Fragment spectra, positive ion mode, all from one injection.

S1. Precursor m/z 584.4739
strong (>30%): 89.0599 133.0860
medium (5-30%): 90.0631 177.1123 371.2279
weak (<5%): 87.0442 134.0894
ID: [M+NH4]+ of C30H62O9; a weak lead is CCCCCCCCCCCCCCOCCOCCOCCOCCOCCOCCOCCOCCO or something close to it. Likely class: Organooxygen compounds. Confidence 0.60. tR 6.3 min.
Assigned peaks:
- m/z 87.0442 C4H7O2+
- m/z 89.0599 C4H9O2+
- m/z 133.0860 C6H13O3+
- m/z 177.1123 C8H17O4+
- m/z 371.2279 C16H35O9+
Possible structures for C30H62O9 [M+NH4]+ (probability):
- CCCCCCCCCCCCCCOCCOCCOCCOCCOCCOCCOCCOCCO (60%)
- not listed (40%)

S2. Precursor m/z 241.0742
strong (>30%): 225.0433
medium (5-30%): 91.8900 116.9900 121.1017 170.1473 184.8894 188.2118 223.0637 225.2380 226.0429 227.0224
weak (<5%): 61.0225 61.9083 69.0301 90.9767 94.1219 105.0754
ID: Reads as siloxane background ion. Confidence 0.95. tR 6.2 min.

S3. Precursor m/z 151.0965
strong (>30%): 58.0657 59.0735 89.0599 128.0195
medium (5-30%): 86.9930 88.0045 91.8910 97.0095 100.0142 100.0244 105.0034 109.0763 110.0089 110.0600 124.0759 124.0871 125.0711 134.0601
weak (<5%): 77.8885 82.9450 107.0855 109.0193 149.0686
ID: Ion formula probably C6H15O4+. Some main peaks are unassigned, so the spectrum may be mixed. tR 6.4 min.

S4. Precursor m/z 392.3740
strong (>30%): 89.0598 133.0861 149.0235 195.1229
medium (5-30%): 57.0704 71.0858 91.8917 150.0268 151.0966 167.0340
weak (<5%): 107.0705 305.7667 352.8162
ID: Ion formula probably C22H50NO4+. tR 6.4 min.

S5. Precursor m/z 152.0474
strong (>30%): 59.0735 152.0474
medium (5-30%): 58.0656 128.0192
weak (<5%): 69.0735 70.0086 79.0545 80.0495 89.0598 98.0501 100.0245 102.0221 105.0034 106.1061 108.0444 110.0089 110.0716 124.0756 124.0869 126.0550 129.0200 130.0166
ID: C6H11KNO+; most likely C6H11NO as [M+K]+. No structure assigned. This ion alone may not settle the call. Confidence 0.78. tR 6.3 min.
Assigned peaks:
- m/z 58.0656 C3H8N+ (loss of C3H3KO)
- m/z 79.0545 C6H7+ (loss of H4KNO)
- m/z 80.0495 C5H6N+ (loss of CH5KO)
- m/z 152.0474 precursor

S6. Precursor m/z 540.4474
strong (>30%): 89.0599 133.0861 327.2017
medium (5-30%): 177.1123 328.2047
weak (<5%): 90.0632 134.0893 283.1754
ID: [M+NH4]+ of C28H58O8; a weak lead is CCCCCCCCCCCCCCOCCOCCOCCOCCOCCOCCOCCO or something close to it. Confidence 0.60. tR 6.3 min.
Assigned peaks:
- m/z 327.2017 C14H31O8+
Possible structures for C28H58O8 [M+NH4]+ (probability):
- CCCCCCCCCCCCCCOCCOCCOCCOCCOCCOCCOCCO (60%)
- not listed (40%)

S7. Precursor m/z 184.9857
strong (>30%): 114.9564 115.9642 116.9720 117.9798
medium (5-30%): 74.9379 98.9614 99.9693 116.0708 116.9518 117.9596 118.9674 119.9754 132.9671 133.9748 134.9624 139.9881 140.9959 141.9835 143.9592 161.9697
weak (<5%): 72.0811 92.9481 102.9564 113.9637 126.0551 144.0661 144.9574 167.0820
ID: Reads as inorganic or metal-containing ion. Confidence 0.80. tR 6.4 min.

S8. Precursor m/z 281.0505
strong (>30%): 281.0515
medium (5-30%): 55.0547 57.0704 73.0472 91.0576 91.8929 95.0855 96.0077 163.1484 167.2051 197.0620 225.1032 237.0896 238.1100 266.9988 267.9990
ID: Reads as siloxane background ion. This scan alone may not settle the call. Confidence 0.93. tR 6.2 min.

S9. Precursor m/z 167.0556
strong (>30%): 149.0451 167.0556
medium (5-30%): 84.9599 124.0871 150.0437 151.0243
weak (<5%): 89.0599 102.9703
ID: Ion formula probably C5H11O6+. Possibly formed in the source. Confidence 0.59. tR 6.2 min.
Assigned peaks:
- m/z 89.0599 C4H9O2+ (loss of CH2O4)
- m/z 149.0451 C5H9O5+ (loss of H2O)
- m/z 151.0243 C4H7O6+ (loss of CH4)
- m/z 167.0556 precursor

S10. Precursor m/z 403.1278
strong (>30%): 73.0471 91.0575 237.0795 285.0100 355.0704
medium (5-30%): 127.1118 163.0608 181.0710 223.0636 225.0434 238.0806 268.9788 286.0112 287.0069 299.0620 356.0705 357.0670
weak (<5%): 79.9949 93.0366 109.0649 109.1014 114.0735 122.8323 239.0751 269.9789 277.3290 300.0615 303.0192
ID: Reads as siloxane background ion. Confidence 0.95. tR 6.3 min.

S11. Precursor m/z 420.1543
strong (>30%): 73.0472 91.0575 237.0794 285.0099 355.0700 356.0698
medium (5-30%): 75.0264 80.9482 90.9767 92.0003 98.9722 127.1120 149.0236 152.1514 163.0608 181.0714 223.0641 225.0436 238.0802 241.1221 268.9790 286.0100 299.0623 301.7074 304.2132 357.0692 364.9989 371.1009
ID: Reads as siloxane background ion. Confidence 0.95. tR 6.3 min.

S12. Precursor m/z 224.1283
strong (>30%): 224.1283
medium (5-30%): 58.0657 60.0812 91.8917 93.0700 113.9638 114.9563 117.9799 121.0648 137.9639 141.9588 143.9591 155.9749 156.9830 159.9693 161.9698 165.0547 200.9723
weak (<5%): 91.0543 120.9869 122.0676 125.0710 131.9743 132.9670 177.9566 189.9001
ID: Ion formula probably C12H18NO3+. tR 6.3 min.

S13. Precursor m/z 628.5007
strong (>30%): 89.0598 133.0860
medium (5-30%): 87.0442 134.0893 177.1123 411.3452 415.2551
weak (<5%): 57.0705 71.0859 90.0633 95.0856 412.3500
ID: [M+NH4]+ of C32H66O10; a weak lead is CCCCCCCCCCCCCCOCCOCCOCCOCCOCCOCCOCCOCCOCCO or something close to it. Confidence 0.64. tR 6.3 min.
Assigned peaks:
- m/z 87.0442 C4H7O2+
- m/z 89.0598 C4H9O2+
- m/z 95.0856 C7H11+
- m/z 133.0860 C6H13O3+
- m/z 177.1123 C8H17O4+
- m/z 415.2551 C18H39O10+
Possible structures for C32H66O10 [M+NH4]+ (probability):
- CCCCCCCCCCCCCCOCCOCCOCCOCCOCCOCCOCCOCCOCCO (64%)
- not listed (36%)

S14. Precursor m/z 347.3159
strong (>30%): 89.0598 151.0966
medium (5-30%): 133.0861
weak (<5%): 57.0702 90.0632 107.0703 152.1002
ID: [M+H]+ of C20H42O4; probably 2-[2-(2-tetradecoxyethoxy)ethoxy]ethanol, CCCCCCCCCCCCCCOCCOCCOCCO or a near isomer. Confidence 0.74. tR 6.4 min.
Assigned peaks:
- m/z 107.0703 C4H11O3+
- m/z 151.0966 C6H15O4+ (loss of C14H28)
Possible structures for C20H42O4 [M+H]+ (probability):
- 2-[2-(2-tetradecoxyethoxy)ethoxy]ethanol, CCCCCCCCCCCCCCOCCOCCOCCO (74%)
- not listed (26%)

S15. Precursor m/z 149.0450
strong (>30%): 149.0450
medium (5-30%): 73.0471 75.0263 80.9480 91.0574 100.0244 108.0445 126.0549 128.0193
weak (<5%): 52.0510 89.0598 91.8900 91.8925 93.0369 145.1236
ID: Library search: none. Formula: undetermined. Low-mass fragments fit 126.0549 C6H8NO2+, 89.0598 C4H9O2+. Commonly read as 89.0598 (polyethylene glycol unit), though other structures fit. tR 6.2 min.

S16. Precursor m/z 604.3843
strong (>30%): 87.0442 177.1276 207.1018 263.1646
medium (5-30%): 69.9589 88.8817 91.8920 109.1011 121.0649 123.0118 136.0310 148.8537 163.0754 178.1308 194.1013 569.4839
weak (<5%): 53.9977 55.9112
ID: [M+NH4]+ of C34H50O8, probably Cc1cc(CCC(=O)OCCOCCOCCOC(=O)CCc2cc(C)c(O)c(C(C)(C)C)c2)cc(C(C)(C)C)c1O. Likely class: Benzene and substituted derivatives. Confidence 0.83. tR 6.3 min.
Assigned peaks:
- m/z 87.0442 C4H7O2+
- m/z 109.1011 C8H13+
- m/z 121.0649 C8H9O+
- m/z 163.0754 C10H11O2+
- m/z 177.1276 C12H17O+ (*Cc1cc(C)c(O)c(C(C)(C)C)c1)
- m/z 207.1018 C12H15O3+
- m/z 263.1646 C16H23O3+ (*CCOC(=O)CCc1cc(C)c(O)c(C(C)(C)C)c1)
Possible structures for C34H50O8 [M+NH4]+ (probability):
- Cc1cc(CCC(=O)OCCOCCOCCOC(=O)CCc2cc(C)c(O)c(C(C)(C)C)c2)cc(C(C)(C)C)c1O (83%)
- not listed (17%)

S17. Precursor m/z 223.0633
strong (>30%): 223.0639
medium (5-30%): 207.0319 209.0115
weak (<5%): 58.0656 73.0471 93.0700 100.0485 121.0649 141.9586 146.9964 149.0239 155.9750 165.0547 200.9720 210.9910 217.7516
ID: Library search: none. Formula: undetermined. Low-mass fragments fit 121.0649 C8H9O+, 93.0700 C7H9+, 58.0656 C3H8N+. tR 6.2 min.

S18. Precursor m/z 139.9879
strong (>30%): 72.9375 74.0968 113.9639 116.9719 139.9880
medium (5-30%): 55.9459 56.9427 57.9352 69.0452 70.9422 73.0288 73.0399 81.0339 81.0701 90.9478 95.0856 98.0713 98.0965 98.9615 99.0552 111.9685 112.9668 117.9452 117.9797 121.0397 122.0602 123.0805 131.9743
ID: Reads as inorganic or metal-containing ion. This scan alone may not settle the call. Confidence 0.78. tR 6.3 min.

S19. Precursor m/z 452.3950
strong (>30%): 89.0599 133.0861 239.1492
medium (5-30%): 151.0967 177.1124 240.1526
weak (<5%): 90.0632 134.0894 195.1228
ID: [M+NH4]+ of C24H50O6; probably CCCCCCCCCCCCCCOCCOCCOCCOCCOCCO or a near isomer. Confidence 0.75. tR 6.4 min.
Assigned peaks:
- m/z 151.0967 C6H15O4+
- m/z 195.1228 C8H19O5+
- m/z 239.1492 C10H23O6+
Possible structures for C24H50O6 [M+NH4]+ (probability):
- CCCCCCCCCCCCCCOCCOCCOCCOCCOCCO (75%)
- not listed (25%)

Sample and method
Acquired on: Q Exactive
Run type: blank
Method: solvent blank
